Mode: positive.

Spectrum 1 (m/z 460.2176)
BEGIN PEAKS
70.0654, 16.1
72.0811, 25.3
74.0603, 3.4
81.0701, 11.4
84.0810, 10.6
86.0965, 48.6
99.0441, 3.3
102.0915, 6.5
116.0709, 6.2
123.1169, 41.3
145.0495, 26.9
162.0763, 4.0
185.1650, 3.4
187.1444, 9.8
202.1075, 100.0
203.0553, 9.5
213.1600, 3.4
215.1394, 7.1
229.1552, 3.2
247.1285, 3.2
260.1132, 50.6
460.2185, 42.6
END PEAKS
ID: Tentative composition C25H31N3NaO4+. A better scan would help confirm this. Retention time: 1.6 min.
Peak assignments: 70.0654 C4H8N+ | 72.0811 C4H10N+ | 81.0701 C6H9+ | 84.0810 C5H10N+ | 86.0965 C5H12N+ | 102.0915 C5H12NO+ | 116.0709 C5H10NO2+ | 123.1169 C9H15+ | 145.0495 C6H9O4+ | 187.1444 C9H19N2O2+ | 202.1075 C9H16NO4+ | 215.1394 C10H19N2O3+ | 260.1132 C12H17N2NaO3+• | 460.2185 C25H31N3NaO4+ precursor
Ranked candidates for C25H31N3O4 [M+Na]+: Dicoumaroyl Spermidine, O=C(C=Cc1ccc(O)cc1)NCCCCNCCCNC(=O)C=Cc1ccc(O)cc1 (6%) | O=C1CC(c2ccc(O)cc2)NCCCN(C(=O)C=Cc2ccc(O)cc2)CCCCN1 (6%) | Lunarine, O=C1CCC23C=CC(=O)NCCCCNCCCNC(=O)C=Cc4ccc(c2c4)OC3C1 (3%) | not listed (85%)

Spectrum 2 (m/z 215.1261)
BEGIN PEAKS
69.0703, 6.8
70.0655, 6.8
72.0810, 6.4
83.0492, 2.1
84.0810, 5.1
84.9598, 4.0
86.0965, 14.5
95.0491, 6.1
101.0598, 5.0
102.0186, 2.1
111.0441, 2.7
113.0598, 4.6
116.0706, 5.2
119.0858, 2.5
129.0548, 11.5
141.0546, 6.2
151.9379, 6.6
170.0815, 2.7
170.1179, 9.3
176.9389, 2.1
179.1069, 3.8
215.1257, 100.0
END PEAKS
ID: Low-mass fragments fit 86.0965 C5H12N+, 84.0810 C5H10N+, 72.0810 C4H10N+, 70.0655 C4H8N+. Possible markers: 86.0965 (leucine or isoleucine immonium), 84.0810 (lysine or pipecolate immonium), 70.0655 (proline immonium). Retention time: 1.6 min.

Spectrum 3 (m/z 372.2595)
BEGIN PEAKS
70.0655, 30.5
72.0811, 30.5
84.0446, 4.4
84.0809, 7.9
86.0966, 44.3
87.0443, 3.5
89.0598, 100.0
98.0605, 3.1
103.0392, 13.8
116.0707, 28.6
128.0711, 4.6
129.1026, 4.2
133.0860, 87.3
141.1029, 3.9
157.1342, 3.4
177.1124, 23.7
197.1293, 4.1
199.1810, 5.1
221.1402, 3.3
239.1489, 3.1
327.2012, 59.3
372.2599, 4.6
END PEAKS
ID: Tentative composition C16H38NO8+. Class: Organooxygen compounds. Retention time: 1.7 min.
Peak assignments: 89.0598 C4H9O2+ | 103.0392 C4H7O3+ | 133.0860 C6H13O3+ | 177.1124 C8H17O4+ | 327.2012 C14H31O8+ (C2H7N lost) | 372.2599 C16H38NO8+ precursor

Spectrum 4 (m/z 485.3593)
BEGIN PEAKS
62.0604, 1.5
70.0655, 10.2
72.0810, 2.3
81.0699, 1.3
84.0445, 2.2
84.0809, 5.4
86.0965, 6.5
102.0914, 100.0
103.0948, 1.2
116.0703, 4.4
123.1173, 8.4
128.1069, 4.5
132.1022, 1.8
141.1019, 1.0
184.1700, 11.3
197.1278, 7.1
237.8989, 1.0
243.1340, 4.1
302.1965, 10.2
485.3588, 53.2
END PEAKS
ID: Likely CC1(C)CC(OC(=O)CCC(=O)OC2CC(C)(C)N(CCO)C(C)(C)C2)CC(C)(C)N1CCO (C26H48N2O6, [M+H]+). Class: Piperidines. Retention time: 1.7 min.
Peak assignments: 70.0655 C4H8N+ | 84.0809 C5H10N+ tetrahydropyridinium (piperidine type) | 86.0965 C5H12N+ | 102.0914 C5H12NO+ | 116.0703 C5H10NO2+ | 123.1173 C9H15+ | 128.1069 C7H14NO+ | 184.1700 C11H22NO+ (*C1CC(C)(C)N(CCO)C(C)(C)C1) | 197.1278 C10H17N2O2+ | 243.1340 C11H19N2O4+ | 302.1965 C15H28NO5+ (*OC(=O)CCC(=O)OC1CC(C)(C)N(CCO)C(C)(C)C1) | 485.3588 C26H49N2O6+ precursor
Ranked candidates for C26H48N2O6 [M+H]+: CC1(C)CC(OC(=O)CCC(=O)OC2CC(C)(C)N(CCO)C(C)(C)C2)CC(C)(C)N1CCO (71%) | CCON1C(C)(C)CC(OC(=O)CCC(=O)OC2CC(C)(C)N(OCC)C(C)(C)C2)CC1(C)C (4%) | not listed (25%)

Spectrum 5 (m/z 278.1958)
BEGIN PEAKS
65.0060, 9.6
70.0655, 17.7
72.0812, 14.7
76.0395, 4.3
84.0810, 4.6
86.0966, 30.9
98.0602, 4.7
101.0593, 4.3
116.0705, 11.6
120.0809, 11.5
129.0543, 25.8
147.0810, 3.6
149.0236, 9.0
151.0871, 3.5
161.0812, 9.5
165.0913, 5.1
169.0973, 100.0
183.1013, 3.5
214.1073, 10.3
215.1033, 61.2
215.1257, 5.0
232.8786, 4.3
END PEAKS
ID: The ion is C13H28NO5+. A better scan would help confirm this. Some main peaks are unassigned, so the spectrum may be mixed. Retention time: 1.7 min.

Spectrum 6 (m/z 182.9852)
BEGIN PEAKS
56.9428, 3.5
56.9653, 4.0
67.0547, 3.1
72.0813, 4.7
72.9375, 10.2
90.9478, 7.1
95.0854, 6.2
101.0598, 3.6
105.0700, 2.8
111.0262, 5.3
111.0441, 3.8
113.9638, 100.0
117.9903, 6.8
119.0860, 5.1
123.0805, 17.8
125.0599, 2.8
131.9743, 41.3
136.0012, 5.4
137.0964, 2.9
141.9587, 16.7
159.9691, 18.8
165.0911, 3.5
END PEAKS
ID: Reads as inorganic or metal-containing ion. Retention time: 1.7 min.

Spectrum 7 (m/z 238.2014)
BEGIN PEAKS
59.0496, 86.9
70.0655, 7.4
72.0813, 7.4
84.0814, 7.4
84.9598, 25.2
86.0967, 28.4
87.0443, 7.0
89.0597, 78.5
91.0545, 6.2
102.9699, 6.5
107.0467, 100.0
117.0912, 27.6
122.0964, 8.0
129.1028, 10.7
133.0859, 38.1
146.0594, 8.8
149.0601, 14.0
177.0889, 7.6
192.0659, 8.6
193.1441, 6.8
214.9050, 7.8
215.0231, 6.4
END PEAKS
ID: Tentative composition C11H28NO4+. A better scan would help confirm this. Retention time: 1.7 min.
Peak assignments: 59.0496 C3H7O+ | 70.0655 C4H8N+ | 72.0813 C4H10N+ | 84.0814 C5H10N+ | 86.0967 C5H12N+ | 87.0443 C4H7O2+ | 89.0597 C4H9O2+ | 91.0545 C7H7+ | 117.0912 C6H13O2+ | 122.0964 C8H12N+ | 193.1441 C9H21O4+ (C2H7N lost)

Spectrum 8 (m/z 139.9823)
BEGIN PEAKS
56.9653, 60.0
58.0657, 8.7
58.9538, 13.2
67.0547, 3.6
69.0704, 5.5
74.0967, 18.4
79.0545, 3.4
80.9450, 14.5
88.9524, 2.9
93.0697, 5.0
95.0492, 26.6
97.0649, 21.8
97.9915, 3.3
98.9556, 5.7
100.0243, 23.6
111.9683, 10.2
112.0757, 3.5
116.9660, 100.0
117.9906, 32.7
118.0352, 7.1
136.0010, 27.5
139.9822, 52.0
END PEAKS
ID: Reads as inorganic or metal-containing ion. A better scan would help confirm this. Retention time: 1.7 min.

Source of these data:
Source given for the study: environmental samples
Mass spectrometer: Q Exactive
Preparation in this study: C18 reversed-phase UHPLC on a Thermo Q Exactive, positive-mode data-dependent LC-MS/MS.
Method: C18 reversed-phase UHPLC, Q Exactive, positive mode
Data set: EMP 500 Metabolomics
